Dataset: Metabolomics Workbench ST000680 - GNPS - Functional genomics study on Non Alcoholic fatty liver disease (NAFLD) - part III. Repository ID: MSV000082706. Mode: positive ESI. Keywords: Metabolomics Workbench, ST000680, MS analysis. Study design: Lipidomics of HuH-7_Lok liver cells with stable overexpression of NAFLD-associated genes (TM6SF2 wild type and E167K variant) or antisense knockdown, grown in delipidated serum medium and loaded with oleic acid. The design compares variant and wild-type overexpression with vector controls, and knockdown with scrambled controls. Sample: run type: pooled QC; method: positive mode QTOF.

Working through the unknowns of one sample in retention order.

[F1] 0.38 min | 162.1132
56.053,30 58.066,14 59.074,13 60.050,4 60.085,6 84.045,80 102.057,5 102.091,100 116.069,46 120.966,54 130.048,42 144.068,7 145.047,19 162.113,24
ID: Composition C7H16NO3+; not identified further. A better scan would help confirm this.
Peaks:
- 58.066: C3H8N+
- 84.045: C4H6NO+
- 102.091: C5H12NO+
- 162.113: C7H16NO3+ (precursor)

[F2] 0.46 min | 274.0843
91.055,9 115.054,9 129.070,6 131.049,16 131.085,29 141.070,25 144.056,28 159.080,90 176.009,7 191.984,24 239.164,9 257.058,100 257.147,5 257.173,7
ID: Ion formula probably C11H17NO5P+.
Peaks:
- 91.055: C7H7+
- 115.054: C9H7+
- 129.070: C10H9+
- 131.049: C9H7O+
- 131.085: C10H11+
- 141.070: C11H9+
- 257.058: C11H14O5P+

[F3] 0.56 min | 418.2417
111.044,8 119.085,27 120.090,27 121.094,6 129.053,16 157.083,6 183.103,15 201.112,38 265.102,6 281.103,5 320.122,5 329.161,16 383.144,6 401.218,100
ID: Candidate ion formulas, none certain: C18H37NNaO8+ (60% of fragment height).

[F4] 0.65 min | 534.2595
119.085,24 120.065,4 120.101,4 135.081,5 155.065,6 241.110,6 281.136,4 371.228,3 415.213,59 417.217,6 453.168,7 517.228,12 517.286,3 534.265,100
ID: By mass alone: 135.081 C9H11O+, 120.065 C4H10NO3+, 119.085 C9H11+.

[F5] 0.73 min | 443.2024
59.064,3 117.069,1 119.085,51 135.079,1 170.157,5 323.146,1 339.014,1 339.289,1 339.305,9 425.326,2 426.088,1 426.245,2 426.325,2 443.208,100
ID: By mass alone: 119.085 C9H11+.

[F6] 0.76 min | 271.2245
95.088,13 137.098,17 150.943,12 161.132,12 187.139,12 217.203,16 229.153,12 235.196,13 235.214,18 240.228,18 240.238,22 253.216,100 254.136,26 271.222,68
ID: Unknown.

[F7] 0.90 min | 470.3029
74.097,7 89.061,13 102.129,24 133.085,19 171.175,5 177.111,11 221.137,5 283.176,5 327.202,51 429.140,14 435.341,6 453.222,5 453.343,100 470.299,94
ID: By mass alone: 102.129 C6H16N+, 89.061 C4H9O2+, 74.097 C4H12N+.

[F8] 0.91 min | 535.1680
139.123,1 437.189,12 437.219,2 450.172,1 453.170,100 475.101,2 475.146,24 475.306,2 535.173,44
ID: Neutral losses: C2H4O2 to 475.146, H3PO4 to 437.189.

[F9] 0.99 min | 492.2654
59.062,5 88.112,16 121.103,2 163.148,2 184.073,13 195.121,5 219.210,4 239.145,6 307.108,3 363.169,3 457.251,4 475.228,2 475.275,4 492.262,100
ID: By mass alone: 163.148 C12H19+, 88.112 C5H14N+.

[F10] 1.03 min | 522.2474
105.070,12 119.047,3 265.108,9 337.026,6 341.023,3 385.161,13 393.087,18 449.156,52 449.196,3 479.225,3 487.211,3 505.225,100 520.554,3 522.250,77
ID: By mass alone: 105.070 C8H9+.

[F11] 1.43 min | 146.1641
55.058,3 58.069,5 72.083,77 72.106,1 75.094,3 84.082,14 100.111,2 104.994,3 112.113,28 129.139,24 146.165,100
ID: Neutral losses: NH3 to 129.139. By mass alone: 129.139 C7H17N2+.

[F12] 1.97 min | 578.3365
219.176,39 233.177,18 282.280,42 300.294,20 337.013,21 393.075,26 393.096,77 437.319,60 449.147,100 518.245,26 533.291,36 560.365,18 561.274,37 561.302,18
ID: Neutral losses: C2H8NO4P to 437.319.

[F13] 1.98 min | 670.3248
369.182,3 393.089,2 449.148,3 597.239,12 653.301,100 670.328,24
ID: Neutral losses: NH3 to 653.301. Candidate ion formulas, none certain: C42H44N3O5+ (100% of fragment height).

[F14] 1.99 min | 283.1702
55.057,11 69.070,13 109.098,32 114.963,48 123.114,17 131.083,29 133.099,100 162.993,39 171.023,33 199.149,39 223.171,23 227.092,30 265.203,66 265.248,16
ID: By mass alone: 69.070 C5H9+.

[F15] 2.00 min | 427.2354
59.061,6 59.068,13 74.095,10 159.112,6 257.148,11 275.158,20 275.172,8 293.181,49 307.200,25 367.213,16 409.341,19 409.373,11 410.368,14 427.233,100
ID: Neutral losses: C2H4O2 to 367.213. By mass alone: 59.061 C2H7N2+.
